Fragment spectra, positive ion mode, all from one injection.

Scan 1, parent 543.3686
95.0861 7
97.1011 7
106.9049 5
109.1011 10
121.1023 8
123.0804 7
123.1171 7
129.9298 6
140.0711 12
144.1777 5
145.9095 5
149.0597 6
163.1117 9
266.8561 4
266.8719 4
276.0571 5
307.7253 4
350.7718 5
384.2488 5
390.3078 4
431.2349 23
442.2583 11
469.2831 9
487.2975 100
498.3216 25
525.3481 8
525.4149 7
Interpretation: Fragments with one fitting formula: 123.1171 C9H15+, 121.1023 C9H13+, 109.1011 C8H13+, 97.1011 C7H13+, 95.0861 C7H11+. RT 2275 s.

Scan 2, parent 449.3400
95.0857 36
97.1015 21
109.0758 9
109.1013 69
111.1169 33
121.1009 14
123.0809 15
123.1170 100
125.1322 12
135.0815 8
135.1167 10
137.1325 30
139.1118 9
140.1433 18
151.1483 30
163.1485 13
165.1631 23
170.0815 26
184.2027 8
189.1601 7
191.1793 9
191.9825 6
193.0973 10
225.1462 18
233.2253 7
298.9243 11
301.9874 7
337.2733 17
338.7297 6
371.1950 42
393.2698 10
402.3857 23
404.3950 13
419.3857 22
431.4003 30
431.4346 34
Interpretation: Fragments with one fitting formula: 163.1485 C12H19+, 151.1483 C11H19+, 140.1433 C9H18N+, 137.1325 C10H17+, 135.1167 C10H15+, 135.0815 C9H11O+, 125.1322 C9H17+, 123.1170 C9H15+, 121.1009 C9H13+, 111.1169 C8H15+, 109.1013 C8H13+, 109.0758 C6H9N2+, 97.1015 C7H13+, 95.0857 C7H11+. RT 2276 s.

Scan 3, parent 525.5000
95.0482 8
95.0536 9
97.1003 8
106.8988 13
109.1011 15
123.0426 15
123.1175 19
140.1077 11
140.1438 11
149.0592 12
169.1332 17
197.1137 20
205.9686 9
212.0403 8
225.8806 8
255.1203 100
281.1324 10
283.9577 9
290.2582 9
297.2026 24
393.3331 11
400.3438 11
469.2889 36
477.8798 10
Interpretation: Fragments with one fitting formula: 140.1438 C9H18N+, 140.1077 C8H14NO+, 123.1175 C9H15+, 109.1011 C8H13+, 97.1003 C7H13+. RT 2277 s.

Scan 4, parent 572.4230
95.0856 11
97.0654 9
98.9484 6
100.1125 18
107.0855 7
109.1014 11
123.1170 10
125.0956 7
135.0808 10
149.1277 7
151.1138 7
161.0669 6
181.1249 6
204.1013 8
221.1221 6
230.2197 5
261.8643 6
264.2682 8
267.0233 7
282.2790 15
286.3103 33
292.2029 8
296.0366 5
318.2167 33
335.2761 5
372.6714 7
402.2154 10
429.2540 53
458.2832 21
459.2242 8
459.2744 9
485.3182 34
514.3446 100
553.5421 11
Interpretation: Fragments with one fitting formula: 149.1277 C6H17N2O2+, 123.1170 C9H15+, 109.1014 C8H13+, 107.0855 C8H11+, 100.1125 C6H14N+, 97.0654 C6H9O+, 95.0856 C7H11+. RT 2285 s.

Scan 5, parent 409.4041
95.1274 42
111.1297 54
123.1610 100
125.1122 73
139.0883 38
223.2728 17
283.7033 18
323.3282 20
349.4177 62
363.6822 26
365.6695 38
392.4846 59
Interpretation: Composition C27H53O2+; not identified further. A better scan would help confirm this. Some main peaks are unassigned, so the spectrum may be mixed. RT 2288 s.

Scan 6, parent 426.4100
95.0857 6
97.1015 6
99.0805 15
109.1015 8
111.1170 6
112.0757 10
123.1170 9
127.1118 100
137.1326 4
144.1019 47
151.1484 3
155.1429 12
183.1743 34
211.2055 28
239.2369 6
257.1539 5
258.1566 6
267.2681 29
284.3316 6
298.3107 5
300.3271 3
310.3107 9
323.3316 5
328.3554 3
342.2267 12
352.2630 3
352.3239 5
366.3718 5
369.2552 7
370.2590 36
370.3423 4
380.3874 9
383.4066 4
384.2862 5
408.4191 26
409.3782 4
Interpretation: Fragments with one fitting formula: 123.1170 C9H15+, 111.1170 C8H15+, 109.1015 C8H13+, 97.1015 C7H13+, 95.0857 C7H11+. RT 2290 s.

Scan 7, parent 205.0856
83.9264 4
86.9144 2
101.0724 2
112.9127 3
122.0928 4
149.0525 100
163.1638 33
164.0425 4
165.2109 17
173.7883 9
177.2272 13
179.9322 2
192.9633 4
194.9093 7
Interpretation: Best ion formula, uncertain: C12H13O3+. A better scan would help confirm this. Some main peaks are unassigned, so the spectrum may be mixed. RT 2302 s.

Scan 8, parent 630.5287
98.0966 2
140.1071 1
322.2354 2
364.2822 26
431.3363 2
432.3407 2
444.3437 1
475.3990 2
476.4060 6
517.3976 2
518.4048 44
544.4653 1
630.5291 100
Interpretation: Likely inorganic or metal-containing ion. A better scan would help confirm this. RT 2303 s.

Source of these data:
Sample origin: Homo sapiens
Instrument: LTQ Orbitrap Velos
Preparation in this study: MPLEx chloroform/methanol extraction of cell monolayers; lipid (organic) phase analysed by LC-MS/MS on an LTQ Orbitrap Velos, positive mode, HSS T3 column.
Time: 48 h
Method: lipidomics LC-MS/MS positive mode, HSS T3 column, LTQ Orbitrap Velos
Material: primary human airway epithelial cells
Treatment: icMERS-CoV infection
Dataset: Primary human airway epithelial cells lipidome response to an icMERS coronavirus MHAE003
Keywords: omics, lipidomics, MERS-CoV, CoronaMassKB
